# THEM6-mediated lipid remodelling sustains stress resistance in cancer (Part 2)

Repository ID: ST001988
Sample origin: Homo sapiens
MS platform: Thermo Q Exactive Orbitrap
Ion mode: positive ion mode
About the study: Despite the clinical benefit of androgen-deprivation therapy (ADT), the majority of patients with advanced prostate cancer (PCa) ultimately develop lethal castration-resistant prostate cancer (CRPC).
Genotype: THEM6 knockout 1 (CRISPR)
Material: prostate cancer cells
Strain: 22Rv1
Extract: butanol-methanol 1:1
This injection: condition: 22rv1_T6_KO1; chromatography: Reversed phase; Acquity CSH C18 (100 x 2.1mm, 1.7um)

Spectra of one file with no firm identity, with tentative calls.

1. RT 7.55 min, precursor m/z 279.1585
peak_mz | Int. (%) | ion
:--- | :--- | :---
57.070 | 6 | C4H9+
149.023 | 100 | C8H5O3+
What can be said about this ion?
Tentatively Dibutyl phthalate, CCCCOC(=O)c1ccccc1C(=O)OCCCC or a related isomer (C16H22O4, [M+H]+). Confidence 0.52.
Candidates for C16H22O4 [M+H]+, with the chance of each: Dibutyl phthalate, CCCCOC(=O)c1ccccc1C(=O)OCCCC 47%; Diisobutyl phthalate, CC(C)COC(=O)c1ccccc1C(=O)OCC(C)C 11%; Octyl hydrogen phthalate, CCCCCCCCOC(=O)c1ccccc1C(=O)O 6%; Butyl isobutyl phthalate, CCCCOC(=O)c1ccccc1C(=O)OCC(C)C 4%; not listed 32%

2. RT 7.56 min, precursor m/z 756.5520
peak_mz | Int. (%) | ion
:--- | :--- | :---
86.096 | 2 | 
184.073 | 100 | C5H15NO4P+
756.558 | 2 | precursor
What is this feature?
Likely formula C42H78NO8P ([M+H]+, ion C42H79NO8P+). Confidence 0.88.

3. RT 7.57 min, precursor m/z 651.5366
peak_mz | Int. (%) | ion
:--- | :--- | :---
57.070 | 20 | C4H9+
67.054 | 11 | C5H7+
71.086 | 10 | C5H11+
91.054 | 11 | C7H7+
93.070 | 9 | C7H9+
95.086 | 15 | C7H11+
109.101 | 12 | C8H13+
111.116 | 13 | C8H15+
119.086 | 16 | C9H11+
123.117 | 9 | C9H15+
129.069 | 8 | C10H9+
131.085 | 9 | C10H11+
145.102 | 17 | C11H13+
169.920 | 10 | 
192.068 | 10 | 
491.723 | 10 | 
651.536 | 100 | precursor
Identity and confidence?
Tentative composition C43H71O4+.

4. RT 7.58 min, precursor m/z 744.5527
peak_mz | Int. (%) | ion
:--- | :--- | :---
184.073 | 100 | C5H15NO4P+
311.259 | 3 | 
744.555 | 3 | precursor
Best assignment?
Likely formula C41H78NO8P ([M+H]+, ion C41H79NO8P+). Class: Glycerophospholipids. This scan alone may not settle the call. Confidence 0.77.

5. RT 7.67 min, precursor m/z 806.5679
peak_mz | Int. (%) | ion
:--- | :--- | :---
184.073 | 100 | C5H15NO4P+
Best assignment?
Likely formula C46H80NO8P ([M+H]+, ion C46H81NO8P+). Confidence 0.88.

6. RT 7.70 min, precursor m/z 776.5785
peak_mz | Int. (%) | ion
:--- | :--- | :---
86.096 | 3 | 
184.073 | 100 | C5H15NO4P+
776.581 | 4 | precursor
Annotation?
Likely the lipid PC 34:1;O (C42H82NO9P, [M+H]+). Confidence 0.74.

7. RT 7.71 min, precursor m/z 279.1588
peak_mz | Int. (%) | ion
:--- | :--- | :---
57.070 | 5 | C4H9+
149.023 | 100 | C8H5O3+
Which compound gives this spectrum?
Tentatively MEHP, CCCCC(CC)COC(=O)c1ccccc1C(=O)O (C16H22O4, [M+H]+). Confidence 0.65.
Candidates for C16H22O4 [M+H]+, with the chance of each: MEHP, CCCCC(CC)COC(=O)c1ccccc1C(=O)O 65%; Octyl hydrogen phthalate, CCCCCCCCOC(=O)c1ccccc1C(=O)O 4%; not listed 31%

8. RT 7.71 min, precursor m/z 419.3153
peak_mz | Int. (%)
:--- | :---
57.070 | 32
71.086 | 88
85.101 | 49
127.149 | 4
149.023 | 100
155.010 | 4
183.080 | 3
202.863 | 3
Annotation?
Ranked ion formulas (unconfirmed): C26H43O4+ (81% of fragment height). Assuming C26H43O4+: fragments: 149.023 C8H5O3+, 85.101 C6H13+, 71.086 C5H11+, 57.070 C4H9+. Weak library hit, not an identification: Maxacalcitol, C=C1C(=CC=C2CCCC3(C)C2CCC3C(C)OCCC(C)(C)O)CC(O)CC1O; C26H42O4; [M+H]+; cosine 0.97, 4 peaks.

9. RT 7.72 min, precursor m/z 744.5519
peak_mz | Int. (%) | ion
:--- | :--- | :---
86.096 | 2 | 
184.073 | 100 | C5H15NO4P+
744.550 | 2 | precursor
What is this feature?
Likely formula C41H78NO8P ([M+H]+, ion C41H79NO8P+). Confidence 0.89.

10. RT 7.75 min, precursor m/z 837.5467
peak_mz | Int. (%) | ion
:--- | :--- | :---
102.127 | 5 | 
106.849 | 4 | 
301.070 | 6 | C16H13O6+
341.304 | 9 | C21H41O3+
402.309 | 6 | 
450.981 | 5 | 
577.519 | 100 | C37H69O4+
616.284 | 7 | 
618.069 | 5 | 
637.174 | 6 | 
652.535 | 27 | 
700.462 | 5 | 
728.088 | 6 | 
742.620 | 6 | 
797.985 | 6 | 
Best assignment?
Likely formula C43H81O13P ([M+H]+, ion C43H82O13P+). This scan alone may not settle the call. Confidence 0.80.

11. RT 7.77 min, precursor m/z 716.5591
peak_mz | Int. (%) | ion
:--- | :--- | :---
134.124 | 2 | 
184.073 | 100 | C5H15NO4P+
635.496 | 3 | 
Annotation?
Likely the lipid PC O-32:2 (C40H78NO7P, [M+H]+). Confidence 0.89.

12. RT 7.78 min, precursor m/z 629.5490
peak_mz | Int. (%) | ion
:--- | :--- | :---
57.070 | 4 | C4H9+
67.054 | 16 | C5H7+
69.070 | 12 | C5H9+
81.070 | 31 | C6H9+
83.086 | 13 | C6H11+
93.070 | 9 | C7H9+
95.086 | 33 | C7H11+
97.101 | 14 | C7H13+
107.086 | 6 | C8H11+
109.101 | 24 | C8H13+
111.117 | 4 | C8H15+
121.101 | 18 | C9H13+
123.117 | 11 | C9H15+
135.117 | 10 | C10H15+
137.133 | 8 | C10H17+
265.253 | 10 | C18H33O+
291.269 | 9 | C20H35O+
629.551 | 100 | precursor
Annotation?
Tentative composition C41H73O4+.

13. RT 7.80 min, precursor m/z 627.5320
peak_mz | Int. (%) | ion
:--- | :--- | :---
57.070 | 14 | C4H9+
67.054 | 10 | C5H7+
71.086 | 9 | C5H11+
81.070 | 28 | C6H9+
83.085 | 8 | C6H11+
85.101 | 9 | C6H13+
91.054 | 9 | C7H7+
93.070 | 9 | C7H9+
95.086 | 26 | C7H11+
97.102 | 12 | C7H13+
105.070 | 7 | C8H9+
109.101 | 8 | C8H13+
111.117 | 7 | C8H15+
119.085 | 15 | C9H11+
203.180 | 16 | C15H23+
341.305 | 100 | C21H41O3+
504.909 | 7 | 
627.536 | 74 | precursor
Annotation?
Tentative composition C41H71O4+. Confidence 0.59.

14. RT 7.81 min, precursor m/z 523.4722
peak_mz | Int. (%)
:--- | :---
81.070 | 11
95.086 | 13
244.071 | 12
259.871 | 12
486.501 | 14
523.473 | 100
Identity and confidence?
The ion is C33H63O4+. This scan alone may not settle the call.

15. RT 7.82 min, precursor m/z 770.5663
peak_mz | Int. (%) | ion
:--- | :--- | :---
86.097 | 2 | 
162.956 | 3 | 
184.073 | 100 | C5H15NO4P+
195.003 | 3 | 
770.562 | 2 | precursor
What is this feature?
Tentative composition C43H81NO8P+. Confidence 0.81.

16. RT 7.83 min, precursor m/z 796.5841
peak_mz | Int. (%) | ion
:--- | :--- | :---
162.956 | 4 | 
184.073 | 100 | C5H15NO4P+
225.766 | 4 | 
229.792 | 4 | 
542.752 | 4 | 
543.273 | 4 | 
646.260 | 4 | 
737.448 | 6 | 
Annotation?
Tentative composition C45H83NO8P+. Class: Glycerophospholipids. This scan alone may not settle the call. Confidence 0.88.

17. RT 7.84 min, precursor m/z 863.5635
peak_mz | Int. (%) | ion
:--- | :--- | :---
81.070 | 6 | C6H9+
83.086 | 3 | 
95.086 | 9 | C7H11+
97.101 | 5 | C7H13+
109.101 | 8 | C8H13+
123.117 | 2 | 
137.133 | 3 | 
184.074 | 16 | C9H12O4+•
603.535 | 100 | C39H71O4+
732.550 | 5 | 
Best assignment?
Likely the lipid PI 36:2 (C45H83O13P, [M+H]+). Confidence 0.81.

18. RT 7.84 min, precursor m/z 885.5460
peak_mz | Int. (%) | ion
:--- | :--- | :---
85.954 | 4 | 
109.137 | 4 | 
113.135 | 5 | 
209.931 | 4 | 
283.019 | 100 | C6H13NaO9P+
300.064 | 5 | 
314.994 | 4 | 
318.296 | 5 | 
431.850 | 4 | 
444.921 | 4 | 
534.519 | 5 | 
603.532 | 16 | C37H72NaO4+
742.223 | 5 | 
885.536 | 6 | 
Which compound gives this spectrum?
Likely formula C45H83O13P ([M+Na]+, ion C45H83NaO13P+). Confidence 0.73.

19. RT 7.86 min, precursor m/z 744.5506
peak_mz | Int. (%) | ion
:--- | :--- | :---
107.138 | 2 | 
112.884 | 3 | 
151.153 | 3 | 
184.073 | 100 | C5H15NO4P+
304.759 | 3 | 
483.654 | 3 | 
732.307 | 3 | 
Annotation?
Tentative composition C41H79NO8P+. This scan alone may not settle the call. Confidence 0.69.

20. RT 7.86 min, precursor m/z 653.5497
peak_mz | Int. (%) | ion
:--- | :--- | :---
51.011 | 8 | 
67.054 | 11 | C5H7+
71.086 | 8 | C5H11+
81.070 | 9 | C6H9+
95.086 | 33 | C7H11+
448.164 | 10 | 
470.804 | 9 | 
538.790 | 10 | 
653.549 | 100 | precursor
Which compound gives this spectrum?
Likely formula C43H74O5 ([M+H-H2O]+, ion C43H73O4+). Class: Glycerolipids. This scan alone may not settle the call. Confidence 0.82.

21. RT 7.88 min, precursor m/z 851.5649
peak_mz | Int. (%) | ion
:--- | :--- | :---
135.117 | 6 | C10H15+
136.152 | 6 | 
184.074 | 8 | 
535.533 | 7 | 
591.535 | 100 | C38H71O4+
What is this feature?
Likely formula C44H83O13P ([M+H]+, ion C44H84O13P+). Confidence 0.81.

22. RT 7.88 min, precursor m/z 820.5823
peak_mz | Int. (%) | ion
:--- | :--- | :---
85.998 | 4 | 
104.942 | 4 | 
136.160 | 4 | 
136.936 | 4 | 
182.830 | 4 | 
184.073 | 100 | C5H15NO4P+
222.016 | 4 | 
231.238 | 4 | 
259.819 | 4 | 
289.124 | 4 | 
664.933 | 4 | 
What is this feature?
Tentative composition C47H83NO8P+. Confidence 0.59.

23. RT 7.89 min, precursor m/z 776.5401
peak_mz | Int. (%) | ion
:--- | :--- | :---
87.092 | 6 | 
97.866 | 6 | 
102.055 | 8 | C4H8NO2+
184.073 | 100 | C5H15NO4P+
366.278 | 7 | 
478.227 | 8 | 
574.595 | 8 | C39H76NO+
577.519 | 51 | C37H69O4+
What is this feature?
A weak lead: PS 35:1, C41H78NO10P, [M+H]+. Confidence 0.53.

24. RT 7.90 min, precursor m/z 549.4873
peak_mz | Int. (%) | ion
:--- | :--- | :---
81.070 | 11 | C6H9+
95.086 | 35 | C7H11+
98.981 | 8 | 
222.777 | 9 | 
226.898 | 10 | 
549.489 | 100 | precursor
What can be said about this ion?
Tentative composition C35H65O4+. Confidence 0.75.

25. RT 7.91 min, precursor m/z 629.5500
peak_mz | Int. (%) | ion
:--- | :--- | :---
55.055 | 3 | C4H7+
67.054 | 15 | C5H7+
69.070 | 11 | C5H9+
71.086 | 3 | C5H11+
81.070 | 19 | C6H9+
83.085 | 15 | C6H11+
93.070 | 8 | C7H9+
95.086 | 29 | C7H11+
97.101 | 14 | C7H13+
107.086 | 3 | C8H11+
109.101 | 18 | C8H13+
111.117 | 3 | C8H15+
121.101 | 12 | C9H13+
123.117 | 11 | C9H15+
135.117 | 13 | C10H15+
247.242 | 3 | C18H31+
265.253 | 10 | C18H33O+
629.551 | 100 | precursor
What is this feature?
Tentative composition C41H73O4+.
